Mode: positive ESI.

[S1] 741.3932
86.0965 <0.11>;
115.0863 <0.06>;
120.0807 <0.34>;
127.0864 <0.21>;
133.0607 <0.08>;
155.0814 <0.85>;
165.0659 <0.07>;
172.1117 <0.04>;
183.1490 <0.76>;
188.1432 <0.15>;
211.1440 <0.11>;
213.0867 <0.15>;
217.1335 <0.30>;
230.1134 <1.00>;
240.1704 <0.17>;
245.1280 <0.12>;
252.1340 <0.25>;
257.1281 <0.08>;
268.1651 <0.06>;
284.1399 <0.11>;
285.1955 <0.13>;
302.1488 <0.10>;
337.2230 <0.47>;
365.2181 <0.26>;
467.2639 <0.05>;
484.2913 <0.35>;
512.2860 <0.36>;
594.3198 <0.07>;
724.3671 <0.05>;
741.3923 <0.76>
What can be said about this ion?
Likely formula C36H52N8O9 ([M+H]+, ion C36H53N8O9+). Confidence 0.85. tR 2.5 min.
Peak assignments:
  86.0965 = C5H12N+
  115.0863 = C5H11N2O+
  120.0807 = C8H10N+
  127.0864 = C6H11N2O+
  133.0607 = C4H9N2O3+
  155.0814 = C7H11N2O2+
  165.0659 = C8H9N2O2+
  172.1117 = C12H14N+
  183.1490 = C10H19N2O+
  188.1432 = C13H18N+
  211.1440 = C11H19N2O2+
  213.0867 = C9H13N2O4+
  217.1335 = C13H17N2O+
  230.1134 = C9H16N3O4+
  240.1704 = C12H22N3O2+
  245.1280 = C14H17N2O2+
  252.1340 = C12H18N3O3+
  257.1281 = C15H17N2O2+
  268.1651 = C13H22N3O3+
  284.1399 = C16H18N3O2+
  285.1955 = C18H25N2O+
  302.1488 = C16H20N3O3+
  724.3671 = C36H50N7O9+
  741.3923 = C36H53N8O9+ precursor
Structure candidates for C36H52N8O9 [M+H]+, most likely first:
  0.47 CCC(C)C(NC(=O)C1CCCN1C(=O)CNC(=O)C1CCCN1C(=O)C(N)Cc1ccccc1)C(=O)N1CCCC1C(=O)NC(CC(N)=O)C(=O)O
  0.53 not listed

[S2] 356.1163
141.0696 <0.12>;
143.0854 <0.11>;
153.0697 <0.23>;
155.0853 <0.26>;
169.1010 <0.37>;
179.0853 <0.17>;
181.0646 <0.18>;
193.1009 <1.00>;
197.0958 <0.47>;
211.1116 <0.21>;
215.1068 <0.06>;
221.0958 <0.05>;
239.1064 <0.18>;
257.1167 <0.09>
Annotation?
Low-mass fragments fit 169.1010 C13H13+, 155.0853 C12H11+, 143.0854 C11H11+, 141.0696 C11H9+. Tentative formulas, best first: C19H19ClN3O2+ 0.34; C18H19N3O3P+ 0.29. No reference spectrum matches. tR 2.6 min.

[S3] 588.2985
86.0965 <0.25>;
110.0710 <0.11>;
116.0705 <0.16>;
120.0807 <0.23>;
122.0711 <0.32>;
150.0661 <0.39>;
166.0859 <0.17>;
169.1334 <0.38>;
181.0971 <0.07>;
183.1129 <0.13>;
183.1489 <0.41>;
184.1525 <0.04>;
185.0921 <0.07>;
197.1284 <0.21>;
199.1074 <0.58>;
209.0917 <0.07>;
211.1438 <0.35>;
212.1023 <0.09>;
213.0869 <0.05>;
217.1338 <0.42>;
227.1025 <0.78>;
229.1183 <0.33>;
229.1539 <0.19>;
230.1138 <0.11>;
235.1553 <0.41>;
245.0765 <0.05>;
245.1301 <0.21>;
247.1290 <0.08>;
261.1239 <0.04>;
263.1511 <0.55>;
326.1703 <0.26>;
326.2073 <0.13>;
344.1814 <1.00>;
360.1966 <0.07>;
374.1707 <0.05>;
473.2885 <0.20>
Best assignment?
Likely formula C29H41N5O8 ([M+H]+, ion C29H42N5O8+). Confidence 0.76. tR 2.6 min.
Peak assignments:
  86.0965 = C5H12N+
  110.0710 = C5H8N3+
  116.0705 = C5H10NO2+
  120.0807 = C8H10N+
  122.0711 = C6H8N3+
  150.0661 = C7H8N3O+
  166.0859 = C9H12NO2+
  169.1334 = C9H17N2O+
  181.0971 = C9H13N2O2+
  183.1129 = C9H15N2O2+
  183.1489 = C10H19N2O+
  185.0921 = C8H13N2O3+
  197.1284 = C10H17N2O2+
  199.1074 = C9H15N2O3+
  209.0917 = C10H13N2O3+
  211.1438 = C11H19N2O2+
  212.1023 = C9H14N3O3+
  213.0869 = C9H13N2O4+
  217.1338 = C13H17N2O+
  227.1025 = C10H15N2O4+
  229.1183 = C10H17N2O4+
  229.1539 = C11H21N2O3+
  230.1138 = C9H16N3O4+
  235.1553 = C12H19N4O+
  245.0765 = C9H13N2O6+
  247.1290 = C10H19N2O5+
  261.1239 = C14H17N2O3+
  326.1703 = C15H24N3O5+
  326.2073 = C16H28N3O4+
  344.1814 = C15H26N3O6+
  360.1966 = C24H26NO2+
  374.1707 = C19H24N3O5+
Structure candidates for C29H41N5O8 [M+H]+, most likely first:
  0.22 CC(C)C(NC(=O)C(CCC(=O)O)NC(=O)C1CCCN1C(=O)C(Cc1ccccc1)NC(=O)C1CCCN1)C(=O)O (in silico)
  0.78 not listed

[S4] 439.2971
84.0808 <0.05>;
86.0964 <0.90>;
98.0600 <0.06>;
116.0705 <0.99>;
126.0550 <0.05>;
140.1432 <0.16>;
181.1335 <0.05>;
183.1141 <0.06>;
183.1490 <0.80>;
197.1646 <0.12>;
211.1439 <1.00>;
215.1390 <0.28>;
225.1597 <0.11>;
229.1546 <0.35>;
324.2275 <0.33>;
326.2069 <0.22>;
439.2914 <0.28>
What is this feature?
Low-mass fragments fit 140.1432 C9H18N+, 126.0550 C6H8NO2+, 116.0705 C5H10NO2+, 98.0600 C5H8NO+, 86.0964 C5H12N+. Formula: undetermined. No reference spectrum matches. tR 2.6 min.

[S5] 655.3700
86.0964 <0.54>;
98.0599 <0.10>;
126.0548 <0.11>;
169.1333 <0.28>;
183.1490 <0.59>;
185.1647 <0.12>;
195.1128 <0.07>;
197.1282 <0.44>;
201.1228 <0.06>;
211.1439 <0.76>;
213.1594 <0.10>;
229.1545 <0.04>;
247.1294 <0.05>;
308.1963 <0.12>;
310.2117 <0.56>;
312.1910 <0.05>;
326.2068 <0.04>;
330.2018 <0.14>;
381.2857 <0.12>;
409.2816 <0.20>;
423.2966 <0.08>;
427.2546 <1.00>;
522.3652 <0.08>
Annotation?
Likely formula C30H50N6O10 ([M+H]+, ion C30H51N6O10+). This scan alone may not settle the call. Confidence 0.79. tR 2.6 min.
Peak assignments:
  86.0964 = C5H12N+
  98.0599 = C5H8NO+
  126.0548 = C6H8NO2+
  169.1333 = C9H17N2O+
  183.1490 = C10H19N2O+
  185.1647 = C10H21N2O+
  195.1128 = C10H15N2O2+
  197.1282 = C10H17N2O2+
  201.1228 = C9H17N2O3+
  211.1439 = C11H19N2O2+
  213.1594 = C11H21N2O2+
  229.1545 = C11H21N2O3+
  308.1963 = C16H26N3O3+
  310.2117 = C16H28N3O3+
  312.1910 = C15H26N3O4+
  326.2068 = C16H28N3O4+
  330.2018 = C15H28N3O5+
  409.2816 = C21H37N4O4+
  522.3652 = C27H48N5O5+

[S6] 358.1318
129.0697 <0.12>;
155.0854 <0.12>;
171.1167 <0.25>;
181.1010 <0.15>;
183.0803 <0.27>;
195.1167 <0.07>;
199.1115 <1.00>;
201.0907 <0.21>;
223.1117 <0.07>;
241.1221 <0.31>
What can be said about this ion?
Ion formula probably C16H24NO6S+. Confidence 0.70. tR 2.6 min.
Peak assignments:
  129.0697 = C10H9+
  155.0854 = C12H11+
  171.1167 = C13H15+
  181.1010 = C14H13+
  183.0803 = C13H11O+
  195.1167 = C15H15+
  199.1115 = C14H15O+
  201.0907 = C13H13O2+

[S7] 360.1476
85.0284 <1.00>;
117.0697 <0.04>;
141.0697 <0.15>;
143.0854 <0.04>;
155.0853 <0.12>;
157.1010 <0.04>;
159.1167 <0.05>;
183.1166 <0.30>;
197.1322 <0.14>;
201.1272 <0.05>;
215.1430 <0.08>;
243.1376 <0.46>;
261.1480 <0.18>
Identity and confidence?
Low-mass fragments fit 159.1167 C12H15+, 155.0853 C12H11+, 141.0697 C11H9+, 85.0284 C4H5O2+. Formula: undetermined. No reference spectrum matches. tR 2.7 min.

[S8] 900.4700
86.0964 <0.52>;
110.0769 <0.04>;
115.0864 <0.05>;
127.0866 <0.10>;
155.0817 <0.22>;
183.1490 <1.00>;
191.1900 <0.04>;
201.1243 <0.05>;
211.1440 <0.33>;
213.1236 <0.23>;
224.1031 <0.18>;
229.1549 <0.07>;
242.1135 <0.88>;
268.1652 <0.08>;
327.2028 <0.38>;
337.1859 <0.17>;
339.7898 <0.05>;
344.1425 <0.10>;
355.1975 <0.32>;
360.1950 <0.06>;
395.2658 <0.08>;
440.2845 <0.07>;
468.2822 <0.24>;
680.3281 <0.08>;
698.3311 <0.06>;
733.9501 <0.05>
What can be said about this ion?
Low-mass fragments fit 127.0866 C6H11N2O+, 115.0864 C5H11N2O+, 86.0964 C5H12N+. Formula: undetermined. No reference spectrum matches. tR 2.7 min.

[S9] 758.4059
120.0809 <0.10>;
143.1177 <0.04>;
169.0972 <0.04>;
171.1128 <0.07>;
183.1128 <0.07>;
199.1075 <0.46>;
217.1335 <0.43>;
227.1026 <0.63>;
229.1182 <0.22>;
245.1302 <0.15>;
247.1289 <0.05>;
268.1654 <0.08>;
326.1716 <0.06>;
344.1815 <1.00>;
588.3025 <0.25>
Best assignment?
Likely formula C37H55N7O10 ([M+H]+, ion C37H56N7O10+). Confidence 0.82. tR 2.8 min.
Peak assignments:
  120.0809 = C8H10N+
  143.1177 = C7H15N2O+
  169.0972 = C8H13N2O2+
  171.1128 = C8H15N2O2+
  183.1128 = C9H15N2O2+
  199.1075 = C9H15N2O3+
  217.1335 = C13H17N2O+
  229.1182 = C10H17N2O4+
  268.1654 = C13H22N3O3+
  588.3025 = C29H42N5O8+
Structure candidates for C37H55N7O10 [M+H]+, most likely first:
  0.15 CC(NC(=O)C(N)C(C)C)C(=O)N1CCCC1C(=O)NC(Cc1ccccc1)C(=O)N1CCCC1C(=O)NC(CCC(=O)O)C(=O)NC(C(=O)O)C(C)C (in silico)
  0.85 not listed

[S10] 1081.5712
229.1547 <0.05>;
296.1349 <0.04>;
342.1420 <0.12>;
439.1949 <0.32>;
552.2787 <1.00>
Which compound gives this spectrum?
Ion formula probably C54H78N10NaO12+. Much of the strong signal is not assigned to this ion. tR 2.8 min.

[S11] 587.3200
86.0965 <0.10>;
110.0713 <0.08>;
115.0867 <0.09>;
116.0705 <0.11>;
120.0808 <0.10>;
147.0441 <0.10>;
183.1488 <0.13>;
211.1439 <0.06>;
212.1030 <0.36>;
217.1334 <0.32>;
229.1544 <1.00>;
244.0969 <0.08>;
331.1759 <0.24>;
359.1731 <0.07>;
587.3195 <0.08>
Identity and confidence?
Ion formula probably C29H43N6O7+. This ion alone may not settle the call. Confidence 0.85. tR 2.8 min.
Peak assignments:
  86.0965 = C5H12N+
  110.0713 = C5H8N3+
  115.0867 = C5H11N2O+
  116.0705 = C5H10NO2+
  120.0808 = C8H10N+
  147.0441 = C9H7O2+
  183.1488 = C10H19N2O+
  211.1439 = C11H19N2O2+
  212.1030 = C9H14N3O3+
  217.1334 = C13H17N2O+
  229.1544 = C11H21N2O3+
  244.0969 = C14H14NO3+
  587.3195 = C29H43N6O7+ precursor

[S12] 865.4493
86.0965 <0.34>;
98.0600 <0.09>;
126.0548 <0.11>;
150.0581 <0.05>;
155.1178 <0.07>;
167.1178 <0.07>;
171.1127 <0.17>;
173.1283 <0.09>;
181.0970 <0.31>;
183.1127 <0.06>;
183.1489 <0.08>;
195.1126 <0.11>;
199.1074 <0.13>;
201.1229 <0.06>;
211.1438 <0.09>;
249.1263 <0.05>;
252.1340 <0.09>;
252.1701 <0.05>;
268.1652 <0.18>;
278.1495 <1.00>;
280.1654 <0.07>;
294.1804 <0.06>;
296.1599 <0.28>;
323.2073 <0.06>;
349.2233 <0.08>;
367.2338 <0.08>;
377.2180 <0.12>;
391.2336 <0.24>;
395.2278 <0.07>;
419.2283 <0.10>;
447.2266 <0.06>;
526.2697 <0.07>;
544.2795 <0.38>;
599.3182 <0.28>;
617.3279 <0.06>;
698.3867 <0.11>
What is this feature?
Low-mass fragments fit 167.1178 C9H15N2O+, 155.1178 C8H15N2O+, 126.0548 C6H8NO2+, 98.0600 C5H8NO+, 86.0965 C5H12N+. Formula: undetermined. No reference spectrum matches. tR 2.8 min.

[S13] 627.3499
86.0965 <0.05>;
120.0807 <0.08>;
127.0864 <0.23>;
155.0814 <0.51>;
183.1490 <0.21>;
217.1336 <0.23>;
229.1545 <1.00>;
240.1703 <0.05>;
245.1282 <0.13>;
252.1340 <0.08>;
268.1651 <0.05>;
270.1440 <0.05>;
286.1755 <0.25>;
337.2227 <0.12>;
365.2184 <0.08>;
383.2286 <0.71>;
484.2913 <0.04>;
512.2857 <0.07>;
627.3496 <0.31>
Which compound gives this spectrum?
Likely Isoleucine, L-prolyl-phenylalanyl-prolylglycyl-prolyl-, CCC(C)C(NC(=O)C1CCCN1C(=O)CNC(=O)C1CCCN1C(=O)C(Cc1ccccc1)NC(=O)C1CCCN1)C(=O)O or a close isomer (C32H46N6O7, [M+H]+). Class: Polypeptides. Confidence 0.72. tR 2.9 min.
Peak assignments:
  86.0965 = C5H12N+
  120.0807 = C8H10N+
  127.0864 = C6H11N2O+
  155.0814 = C7H11N2O2+
  183.1490 = C10H19N2O+
  217.1336 = C13H17N2O+
  229.1545 = C11H21N2O3+
  240.1703 = C12H22N3O2+
  245.1282 = C14H17N2O2+
  252.1340 = C12H18N3O3+
  268.1651 = C13H22N3O3+
  270.1440 = C12H20N3O4+
  286.1755 = C13H24N3O4+
  365.2184 = C18H29N4O4+
  383.2286 = C18H31N4O5+
  484.2913 = C26H38N5O4+
  512.2857 = C27H38N5O5+
  627.3496 = C32H47N6O7+ precursor
Structure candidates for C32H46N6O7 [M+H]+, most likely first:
  0.72 Isoleucine, L-prolyl-phenylalanyl-prolylglycyl-prolyl-, CCC(C)C(NC(=O)C1CCCN1C(=O)CNC(=O)C1CCCN1C(=O)C(Cc1ccccc1)NC(=O)C1CCCN1)C(=O)O
  0.03 CC(C)CC(NC(=O)C1CCCN1C(=O)CNC(=O)C1CCCN1C(=O)C(Cc1ccccc1)NC(=O)C1CCCN1)C(=O)O (in silico)
  0.25 not listed

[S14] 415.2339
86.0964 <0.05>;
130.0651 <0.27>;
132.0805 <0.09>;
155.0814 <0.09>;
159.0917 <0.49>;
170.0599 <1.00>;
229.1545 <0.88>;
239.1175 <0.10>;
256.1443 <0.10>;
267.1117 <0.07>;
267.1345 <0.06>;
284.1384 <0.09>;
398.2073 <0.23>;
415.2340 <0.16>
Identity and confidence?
[M+H]+ of C22H30N4O4; a weak lead is CCC(C)C(NC(=O)C1CCCN1C(=O)C(N)Cc1c[nH]c2ccccc12)C(=O)O or something close to it. Confidence 0.51. tR 2.9 min.
Peak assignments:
  86.0964 = C5H12N+
  130.0651 = C9H8N+
  132.0805 = C9H10N+
  155.0814 = C7H11N2O2+
  159.0917 = C10H11N2+
  170.0599 = C11H8NO+
  229.1545 = C11H21N2O3+
  239.1175 = C15H15N2O+
  256.1443 = C15H18N3O+
  267.1117 = C16H15N2O2+
  267.1345 = C13H19N2O4+
  284.1384 = C16H18N3O2+
  398.2073 = C22H28N3O4+
  415.2340 = C22H31N4O4+ precursor
Structure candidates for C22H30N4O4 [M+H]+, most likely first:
  0.10 CCC(C)C(NC(=O)C1CCCN1C(=O)C(N)Cc1c[nH]c2ccccc12)C(=O)O
  0.06 CC(C)CC(NC(=O)C1CCCN1C(=O)C(N)Cc1c[nH]c2ccccc12)C(=O)O
  0.84 not listed

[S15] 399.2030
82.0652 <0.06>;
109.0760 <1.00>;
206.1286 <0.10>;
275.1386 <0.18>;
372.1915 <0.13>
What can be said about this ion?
Likely formula C21H26N4O4 ([M+H]+, ion C21H27N4O4+). This ion alone may not settle the call. Confidence 0.71. tR 2.9 min.
Peak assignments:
  82.0652 = C5H8N+
  109.0760 = C6H9N2+
  206.1286 = C11H16N3O+
  275.1386 = C15H19N2O3+
  372.1915 = C20H26N3O4+

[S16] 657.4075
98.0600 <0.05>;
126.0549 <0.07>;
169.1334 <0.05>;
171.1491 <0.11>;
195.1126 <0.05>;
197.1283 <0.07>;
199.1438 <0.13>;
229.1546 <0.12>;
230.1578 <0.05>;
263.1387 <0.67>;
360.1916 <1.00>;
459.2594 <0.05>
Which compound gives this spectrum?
Low-mass fragments fit 171.1491 C9H19N2O+, 126.0549 C6H8NO2+, 98.0600 C5H8NO+. Formula: undetermined. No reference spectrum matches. tR 2.9 min.

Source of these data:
Source: Pseudomonas
Instrument: Q Exactive
Study design: Bioactivity-guided fractionation of a crude Pseudomonas extract. The extract was separated by solid-phase extraction steps and numbered fractions, which were analysed by LC-MS/MS.
Preparation in this study: Crude Pseudomonas extract fractionated by SPE (20-100%) and numbered chromatographic fractions; LC-MS/MS on a Q Exactive.
Title: Fractions Pseudomonas
Keywords: Bioactivity guided fractionation
Accession: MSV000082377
